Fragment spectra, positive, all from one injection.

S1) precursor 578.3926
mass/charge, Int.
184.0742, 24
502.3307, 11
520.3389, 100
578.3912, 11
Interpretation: No formula scored well. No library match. Retention time: 1.3 min.

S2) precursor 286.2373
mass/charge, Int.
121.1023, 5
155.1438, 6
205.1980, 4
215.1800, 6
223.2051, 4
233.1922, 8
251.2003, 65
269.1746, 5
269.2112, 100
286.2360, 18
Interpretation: Tentative composition C16H32NO3+. Confidence 0.80. Retention time: 0.2 min.
Peak formulas, by exact mass: 121.1023 C9H13+ | 155.1438 C10H19O+ | 215.1800 C16H23+ | 251.2003 C16H27O2+ | 269.2112 C16H29O3+ | 286.2360 C16H32NO3+ precursor

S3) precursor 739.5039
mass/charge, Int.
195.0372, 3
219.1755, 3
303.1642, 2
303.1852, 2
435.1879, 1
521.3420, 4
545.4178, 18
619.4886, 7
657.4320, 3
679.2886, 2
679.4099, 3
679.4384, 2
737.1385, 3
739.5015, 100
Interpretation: Tentative formulas, best first: C40H72N2O8P+ 0.22. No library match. Retention time: 3.1 min.

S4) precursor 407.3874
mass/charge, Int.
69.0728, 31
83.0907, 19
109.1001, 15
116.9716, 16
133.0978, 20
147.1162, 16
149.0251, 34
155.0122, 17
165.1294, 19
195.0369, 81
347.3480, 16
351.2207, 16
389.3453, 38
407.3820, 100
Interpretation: By mass alone: 133.0978 C5H13N2O2+. No formula scored well. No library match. Retention time: 3.9 min.

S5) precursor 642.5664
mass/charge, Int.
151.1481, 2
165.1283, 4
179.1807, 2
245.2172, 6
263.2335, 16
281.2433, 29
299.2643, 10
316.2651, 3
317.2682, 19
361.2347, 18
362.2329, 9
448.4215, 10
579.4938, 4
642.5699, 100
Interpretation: By mass alone: 165.1283 C11H17O+, 151.1481 C11H19+. No formula scored well. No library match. Retention time: 3.0 min.

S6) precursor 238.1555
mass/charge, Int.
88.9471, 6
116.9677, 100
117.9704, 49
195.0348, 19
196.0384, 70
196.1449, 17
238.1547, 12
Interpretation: Tentative composition C12H20N3O2+. This ion alone may not settle the call. Much of the strong signal is not assigned to this ion. Retention time: 3.3 min.

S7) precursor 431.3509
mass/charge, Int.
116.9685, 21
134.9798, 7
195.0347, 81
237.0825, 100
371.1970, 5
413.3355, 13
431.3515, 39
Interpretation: Tentative composition C28H47O3+. May be an in-source fragment. Much of the strong signal is not assigned to this ion. Retention time: 1.0 min.

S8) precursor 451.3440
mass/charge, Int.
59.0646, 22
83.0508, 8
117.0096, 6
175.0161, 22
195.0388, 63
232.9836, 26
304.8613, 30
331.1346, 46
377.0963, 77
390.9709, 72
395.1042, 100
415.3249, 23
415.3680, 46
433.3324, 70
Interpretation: Losses from the precursor: HCl to 415.3680, 2 H2O to 415.3249. No formula scored well. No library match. Retention time: 1.1 min.

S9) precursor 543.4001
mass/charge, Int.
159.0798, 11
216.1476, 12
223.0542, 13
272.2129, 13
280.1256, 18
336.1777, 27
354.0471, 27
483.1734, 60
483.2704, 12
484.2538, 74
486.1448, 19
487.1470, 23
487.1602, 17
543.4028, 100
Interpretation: Tentative composition C29H55N2O7+. This ion alone may not settle the call. Retention time: 1.5 min.

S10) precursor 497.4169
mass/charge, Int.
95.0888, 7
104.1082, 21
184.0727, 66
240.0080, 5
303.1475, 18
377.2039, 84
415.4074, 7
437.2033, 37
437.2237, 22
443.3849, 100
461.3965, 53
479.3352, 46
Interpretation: Losses from the precursor: 2 H2O to 461.3965, 3 H2O to 443.3849. No formula scored well. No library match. Retention time: 2.3 min.

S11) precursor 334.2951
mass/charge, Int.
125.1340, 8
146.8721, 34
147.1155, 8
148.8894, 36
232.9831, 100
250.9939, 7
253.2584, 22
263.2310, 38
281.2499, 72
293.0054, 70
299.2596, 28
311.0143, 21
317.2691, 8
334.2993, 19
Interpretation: Tentative composition C18H40NO4+. Much of the strong signal is not assigned to this ion. Retention time: 3.0 min.

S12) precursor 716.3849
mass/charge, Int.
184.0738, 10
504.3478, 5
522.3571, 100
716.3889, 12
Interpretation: Tentative formulas, best first: C35H58NO14+ 0.22. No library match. Retention time: 1.8 min.

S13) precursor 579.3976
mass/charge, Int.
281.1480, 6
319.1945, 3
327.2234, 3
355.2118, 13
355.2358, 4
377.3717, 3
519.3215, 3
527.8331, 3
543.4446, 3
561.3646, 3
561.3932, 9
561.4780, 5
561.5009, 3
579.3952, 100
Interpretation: No formula scored well. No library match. Retention time: 2.2 min.

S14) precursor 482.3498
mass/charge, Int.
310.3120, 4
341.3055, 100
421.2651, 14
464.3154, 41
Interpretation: Tentative formulas, best first: C27H48NO6+ 0.14. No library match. Retention time: 2.5 min.

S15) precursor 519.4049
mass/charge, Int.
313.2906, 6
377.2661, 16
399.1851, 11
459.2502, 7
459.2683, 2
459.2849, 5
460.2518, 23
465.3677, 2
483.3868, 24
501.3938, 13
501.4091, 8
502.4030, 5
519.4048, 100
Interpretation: Tentative composition C32H55O5+. Retention time: 2.3 min.

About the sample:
Species named by the depositors: Homo sapiens/Rattus norvegicus
Sample: method: QTOF positive mode
Project: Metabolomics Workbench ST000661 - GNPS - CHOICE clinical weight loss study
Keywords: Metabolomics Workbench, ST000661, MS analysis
